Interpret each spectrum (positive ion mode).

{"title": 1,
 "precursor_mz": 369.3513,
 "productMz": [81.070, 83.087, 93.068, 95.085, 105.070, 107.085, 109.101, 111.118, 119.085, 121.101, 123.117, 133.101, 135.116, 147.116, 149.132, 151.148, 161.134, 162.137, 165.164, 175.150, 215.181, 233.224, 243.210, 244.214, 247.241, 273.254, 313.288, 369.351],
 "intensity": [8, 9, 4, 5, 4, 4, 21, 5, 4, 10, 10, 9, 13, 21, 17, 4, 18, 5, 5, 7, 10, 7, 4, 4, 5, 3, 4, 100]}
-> The ion is C27H45+. This scan alone may not settle the call. Observed at 9.2 min.
Peak formulas, by exact mass: 81.070: C6H9+ | 95.085: C7H11+ | 105.070: C8H9+ | 107.085: C8H11+ | 109.101: C8H13+ | 119.085: C9H11+ | 121.101: C9H13+ | 123.117: C9H15+ | 133.101: C10H13+ | 147.116: C11H15+ | 149.132: C11H17+ | 151.148: C11H19+ | 165.164: C12H21+ | 215.181: C16H23+ (loss of C11H22) | 369.351: precursor

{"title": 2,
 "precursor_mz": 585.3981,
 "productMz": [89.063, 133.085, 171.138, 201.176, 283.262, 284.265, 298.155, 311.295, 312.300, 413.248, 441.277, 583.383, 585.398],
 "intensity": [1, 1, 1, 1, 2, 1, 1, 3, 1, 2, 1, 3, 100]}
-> The ion is C30H58NaO9+. This scan alone may not settle the call. Observed at 6.5 min.

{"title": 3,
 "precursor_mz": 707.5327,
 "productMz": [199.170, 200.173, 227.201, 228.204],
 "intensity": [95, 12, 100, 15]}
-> [M+H]+ of C38H74O11; a weak lead is CCCCCCCCCCCC(=O)OCCOCCOCCOCCOCCOCCOCCOCCOC(=O)CCCCCCCCC or something close to it. Likely class: Glycerolipids. Observed at 7.4 min.
Peak formulas, by exact mass: 199.170: C12H23O2+ | 227.201: C14H27O2+
Ranked candidates for C38H74O11 [M+H]+: CCCCCCCCCCCC(=O)OCCOCCOCCOCCOCCOCCOCCOCCOC(=O)CCCCCCCCC (44%) | none of these (56%)

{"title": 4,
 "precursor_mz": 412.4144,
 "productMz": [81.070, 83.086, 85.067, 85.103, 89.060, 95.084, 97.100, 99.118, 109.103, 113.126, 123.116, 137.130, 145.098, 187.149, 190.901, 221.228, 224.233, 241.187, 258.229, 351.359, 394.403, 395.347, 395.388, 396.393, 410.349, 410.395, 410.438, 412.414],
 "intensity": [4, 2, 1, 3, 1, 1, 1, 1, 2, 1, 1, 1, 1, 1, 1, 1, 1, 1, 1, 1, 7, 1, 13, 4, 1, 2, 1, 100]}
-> [M+H]+ of C26H53NO2; a weak lead is NAE 24:0, CCCCCCCCCCCCCCCCCCCCCCCC(=O)NCCO or something close to it. This scan alone may not settle the call. Observed at 8.5 min.
Peak formulas, by exact mass: 81.070: C6H9+ | 83.086: C6H11+ | 97.100: C7H13+ | 123.116: C9H15+ | 394.403: C26H52NO+ (loss of H2O) | 395.388: C26H51O2+ (loss of NH3) | 412.414: precursor
Ranked candidates for C26H53NO2 [M+H]+: NAE 24:0, CCCCCCCCCCCCCCCCCCCCCCCC(=O)NCCO (17%) | none of these (83%)

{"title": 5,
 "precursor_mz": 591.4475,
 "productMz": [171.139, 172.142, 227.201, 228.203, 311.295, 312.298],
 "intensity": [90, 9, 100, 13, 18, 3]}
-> [M+H]+ of C32H62O9; probably CCCCCCCCCCCC(=O)OCCOCCOCCOCCOCCOCCOC(=O)CCCCCCC or a near isomer. Observed at 7.2 min.
Peak formulas, by exact mass: 171.139: C10H19O2+ | 227.201: C14H27O2+ | 311.295: C20H39O2+
Ranked candidates for C32H62O9 [M+H]+: CCCCCCCCCCCC(=O)OCCOCCOCCOCCOCCOCCOC(=O)CCCCCCC (73%) | CCCCCCCCCCCC(=O)OCCOCCOCCOCCOCCOCCOC(=O)C(CC)CCCC (3%) | none of these (24%)

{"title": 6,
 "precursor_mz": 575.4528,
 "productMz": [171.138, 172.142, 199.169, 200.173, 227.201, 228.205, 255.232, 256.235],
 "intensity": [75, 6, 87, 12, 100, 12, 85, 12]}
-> Tentative composition C32H63O8+. Observed at 7.8 min.
Peak formulas, by exact mass: 171.138: C10H19O2+ | 199.169: C12H23O2+ | 227.201: C14H27O2+ | 255.232: C16H31O2+
Ranked candidates for C32H62O8 [M+H]+: CCCCCCCCCCCCCC(=O)OCCOCCOCCOCCOCCOC(=O)CCCCCCC (in silico) (16%) | none of these (84%)

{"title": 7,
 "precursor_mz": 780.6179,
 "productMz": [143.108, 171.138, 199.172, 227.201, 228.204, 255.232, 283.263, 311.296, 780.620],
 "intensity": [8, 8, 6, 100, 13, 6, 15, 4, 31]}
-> Tentative composition C42H86NO11+. Observed at 8.0 min.
Peak formulas, by exact mass: 143.108: C8H15O2+ | 171.138: C10H19O2+ | 227.201: C14H27O2+ | 255.232: C16H31O2+ | 283.263: C18H35O2+ | 780.620: precursor
Ranked candidates for C42H82O11 [M+NH4]+: CCCCCCCCCCCCCC(=O)OCCOCCOCCOCCOCCOCCOCCOCCOC(=O)CCCCCCCCCCC (in silico) (14%) | none of these (86%)

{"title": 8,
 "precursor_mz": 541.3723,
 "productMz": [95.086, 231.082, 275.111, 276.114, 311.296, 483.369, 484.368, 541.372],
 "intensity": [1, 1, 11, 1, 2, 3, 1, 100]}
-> [M+Na]+ of C28H54O8; probably CCCCCCCCCCCCCCCCCC(=O)OCCOCCOCCOCCOCC(=O)O or a near isomer. Likely class: Carboxylic acids and derivatives. Observed at 7.0 min.
Peak formulas, by exact mass: 95.086: C7H11+ | 275.111: C10H20NaO7+ | 311.296: C20H39O2+ | 483.369: C28H51O6+ (loss of H3NaO2) | 541.372: precursor
Ranked candidates for C28H54O8 [M+Na]+: CCCCCCCCCCCCCCCCCC(=O)OCCOCCOCCOCCOCC(=O)O (75%) | none of these (25%)

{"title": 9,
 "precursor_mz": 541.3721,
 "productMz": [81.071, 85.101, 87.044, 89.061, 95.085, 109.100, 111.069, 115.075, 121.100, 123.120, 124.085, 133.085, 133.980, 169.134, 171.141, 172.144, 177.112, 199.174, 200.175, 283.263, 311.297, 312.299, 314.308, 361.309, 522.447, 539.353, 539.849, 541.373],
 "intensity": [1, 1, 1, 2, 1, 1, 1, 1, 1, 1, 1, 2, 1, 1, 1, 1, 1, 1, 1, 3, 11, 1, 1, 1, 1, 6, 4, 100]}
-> Tentative composition C28H54NaO8+. This scan alone may not settle the call. Observed at 6.6 min.

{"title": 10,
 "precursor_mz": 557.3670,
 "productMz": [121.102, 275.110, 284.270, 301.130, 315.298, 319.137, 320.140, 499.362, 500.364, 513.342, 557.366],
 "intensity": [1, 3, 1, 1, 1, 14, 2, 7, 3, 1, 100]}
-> [M+Na]+ of C28H54O9; probably CCCCCCCCCCCCCCCC(=O)OCCOCCOCCOCCOCCOCC(=O)O or a near isomer. Likely class: Carboxylic acids and derivatives. Observed at 6.3 min.
Peak formulas, by exact mass: 275.110: C10H20NaO7+ | 301.130: C14H21O7+ | 319.137: C12H24NaO8+ | 557.366: precursor
Ranked candidates for C28H54O9 [M+Na]+: CCCCCCCCCCCCCCCC(=O)OCCOCCOCCOCCOCCOCC(=O)O (74%) | none of these (26%)

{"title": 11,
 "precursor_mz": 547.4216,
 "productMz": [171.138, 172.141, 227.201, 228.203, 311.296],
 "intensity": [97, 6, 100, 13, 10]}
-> [M+H]+ of C30H58O8; a weak lead is CCCCCCCCCCCC(=O)OCCOCCOCCOCCOCCOC(=O)CCCCCCC or something close to it. Likely class: Glycerolipids. Observed at 7.2 min.
Peak formulas, by exact mass: 171.138: C10H19O2+ | 227.201: C14H27O2+ | 311.296: C20H39O2+
Ranked candidates for C30H58O8 [M+H]+: CCCCCCCCCCCC(=O)OCCOCCOCCOCCOCCOC(=O)CCCCCCC (70%) | CCCCCCCCCCCC(=O)OCCOCCOCCOCCOCCOC(=O)C(CC)CCCC (8%) | none of these (22%)

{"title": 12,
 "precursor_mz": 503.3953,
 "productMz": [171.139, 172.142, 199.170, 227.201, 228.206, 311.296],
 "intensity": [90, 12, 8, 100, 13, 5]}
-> [M+H]+ of C28H54O7; a weak lead is CCCCCCCCCCCC(=O)OCCOCCOCCOCCOC(=O)CCCCCCC or something close to it. Observed at 7.4 min.
Peak formulas, by exact mass: 171.139: C10H19O2+ | 199.170: C12H23O2+ | 227.201: C14H27O2+ | 311.296: C20H39O2+ (loss of C8H16O5)
Ranked candidates for C28H54O7 [M+H]+: CCCCCCCCCCCC(=O)OCCOCCOCCOCCOC(=O)CCCCCCC (67%) | none of these (33%)

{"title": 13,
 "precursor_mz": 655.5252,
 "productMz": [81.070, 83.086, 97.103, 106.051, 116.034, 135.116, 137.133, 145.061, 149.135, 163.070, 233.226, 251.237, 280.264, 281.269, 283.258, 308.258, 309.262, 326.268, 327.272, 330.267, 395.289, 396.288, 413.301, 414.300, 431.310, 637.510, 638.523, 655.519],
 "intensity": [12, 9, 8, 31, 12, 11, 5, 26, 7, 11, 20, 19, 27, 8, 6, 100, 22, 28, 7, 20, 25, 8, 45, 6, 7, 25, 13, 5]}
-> [M+H]+ of C37H70N2O7; a weak lead is CC(C)CCCCCCCCCCCC(=O)OC(CCCCCCCCCCCC(C)C)CC(=O)NCC(=O)NC(CO)C(=O)O or something close to it. Likely class: Carboxylic acids and derivatives. Observed at 8.4 min.
Peak formulas, by exact mass: 81.070: C6H9+ | 83.086: C6H11+ | 106.051: C3H8NO3+ | 116.034: C4H6NO3+ | 135.116: C10H15+ | 137.133: C10H17+ | 145.061: C5H9N2O3+ | 251.237: C17H31O+ | 280.264: C18H34NO+ | 308.258: C19H34NO2+ | 330.267: C21H34N2O+• | 395.289: C22H39N2O4+ | 413.301: C22H41N2O5+ | 638.523: C37H70N2O6+• | 655.519: precursor
Ranked candidates for C37H70N2O7 [M+H]+: CC(C)CCCCCCCCCCCC(=O)OC(CCCCCCCCCCCC(C)C)CC(=O)NCC(=O)NC(CO)C(=O)O (48%) | NAGlySer 15:0/17:0, CCCCCCCCCCCCCCC(=O)OC(CCCCCCCC)CCCCCCCC(=O)NCC(=O)NC(CO)C(=O)O (5%) | none of these (47%)

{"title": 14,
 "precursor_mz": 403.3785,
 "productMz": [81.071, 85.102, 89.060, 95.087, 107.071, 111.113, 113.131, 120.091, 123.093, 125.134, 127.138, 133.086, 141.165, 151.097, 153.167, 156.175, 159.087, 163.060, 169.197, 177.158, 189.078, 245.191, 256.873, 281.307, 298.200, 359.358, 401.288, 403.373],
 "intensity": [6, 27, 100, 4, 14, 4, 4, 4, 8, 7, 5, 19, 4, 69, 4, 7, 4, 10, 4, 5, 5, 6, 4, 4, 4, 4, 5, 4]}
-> [M+H]+ of C24H50O4; a weak lead is 2-[2-(2-octadecoxyethoxy)ethoxy]ethanol, CCCCCCCCCCCCCCCCCCOCCOCCOCCO or something close to it. Likely class: Organooxygen compounds. This scan alone may not settle the call. Observed at 7.7 min.
Peak formulas, by exact mass: 85.102: C6H13+ | 107.071: C4H11O3+ | 125.134: C9H17+ | 151.097: C6H15O4+
Ranked candidates for C24H50O4 [M+H]+: 2-[2-(2-octadecoxyethoxy)ethoxy]ethanol, CCCCCCCCCCCCCCCCCCOCCOCCOCCO (61%) | none of these (39%)

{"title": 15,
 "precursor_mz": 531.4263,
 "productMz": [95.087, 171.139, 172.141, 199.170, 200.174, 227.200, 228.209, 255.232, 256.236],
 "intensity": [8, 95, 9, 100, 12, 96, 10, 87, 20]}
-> Tentative composition C30H59O7+. Observed at 7.9 min.
Peak formulas, by exact mass: 171.139: C10H19O2+ | 199.170: C12H23O2+ | 255.232: C16H31O2+
Ranked candidates for C30H58O7 [M+H]+: CCCCCCCCCCCC(=O)OCCOCCOCCOCCOC(=O)CCCCCCCCC (48%) | none of these (52%)

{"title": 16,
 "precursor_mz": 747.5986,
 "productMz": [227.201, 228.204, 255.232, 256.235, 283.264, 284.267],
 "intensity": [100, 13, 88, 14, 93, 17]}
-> [M+H]+ of C42H82O10; probably CCCCCCCCCCCCCCCC(=O)OCCOCCOCCOCCOCCOCCOCCOC(=O)CCCCCCCCCCC or a near isomer. Observed at 8.9 min.
Peak formulas, by exact mass: 227.201: C14H27O2+ | 255.232: C16H31O2+ | 283.264: C18H35O2+

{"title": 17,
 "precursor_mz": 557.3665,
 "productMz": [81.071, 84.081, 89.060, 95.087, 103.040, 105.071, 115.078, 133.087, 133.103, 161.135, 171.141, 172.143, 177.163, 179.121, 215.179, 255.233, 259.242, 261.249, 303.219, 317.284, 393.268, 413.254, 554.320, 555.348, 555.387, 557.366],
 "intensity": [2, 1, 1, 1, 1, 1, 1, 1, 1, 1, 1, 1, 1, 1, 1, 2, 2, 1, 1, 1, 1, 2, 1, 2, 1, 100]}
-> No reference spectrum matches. No formula scored well. Low-mass fragments fit 103.040 C4H7O3+, 89.060 C4H9O2+, 84.081 C5H10N+. Observed at 5.9 min.

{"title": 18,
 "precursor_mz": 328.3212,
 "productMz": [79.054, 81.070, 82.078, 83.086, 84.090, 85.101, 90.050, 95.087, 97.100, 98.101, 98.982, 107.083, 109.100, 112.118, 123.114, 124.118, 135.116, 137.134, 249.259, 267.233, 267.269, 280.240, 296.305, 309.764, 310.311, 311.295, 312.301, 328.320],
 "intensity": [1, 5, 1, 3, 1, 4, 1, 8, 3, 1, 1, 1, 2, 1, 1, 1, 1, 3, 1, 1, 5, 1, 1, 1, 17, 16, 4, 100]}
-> [M+H]+ of C20H41NO2; a weak lead is NAE 18:0, CCCCCCCCCCCCCCCCCC(=O)NCCO or something close to it. Likely class: Organonitrogen compounds. Observed at 6.3 min.
Peak formulas, by exact mass: 79.054: C6H7+ | 81.070: C6H9+ | 83.086: C6H11+ | 85.101: C6H13+ | 135.116: C10H15+ (loss of C10H27NO2) | 137.134: C10H17+ (loss of C10H25NO2) | 267.269: C18H35O+ (loss of C2H7NO) | 310.311: C20H40NO+ (loss of H2O) | 311.295: C20H39O2+ (loss of NH3) | 328.320: precursor
Ranked candidates for C20H41NO2 [M+H]+: NAE 18:0, CCCCCCCCCCCCCCCCCC(=O)NCCO (56%) | none of these (44%)

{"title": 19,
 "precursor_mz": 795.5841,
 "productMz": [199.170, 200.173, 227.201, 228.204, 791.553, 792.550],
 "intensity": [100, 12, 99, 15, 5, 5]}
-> Tentative composition C42H83O13+. Observed at 7.3 min.
Peak formulas, by exact mass: 199.170: C12H23O2+ | 227.201: C14H27O2+
Ranked candidates for C42H82O13 [M+H]+: CCCCCCCCCCCC(=O)OCCOCCOCCOCCOCCOCCOCCOCCOCCOCCOC(=O)CCCCCCCCC (39%) | none of these (61%)

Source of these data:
Organism: Homo sapiens
MS platform: maXis
Study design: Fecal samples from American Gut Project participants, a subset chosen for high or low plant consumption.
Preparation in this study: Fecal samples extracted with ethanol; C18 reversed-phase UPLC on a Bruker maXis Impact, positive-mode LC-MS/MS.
Sample metadata: method: C18 RP-UPLC, Bruker maXis Impact, positive mode; material: feces; extract: ethanol
Data set: AGP high/low plant consumption subset
Keywords: fecal, human
Repository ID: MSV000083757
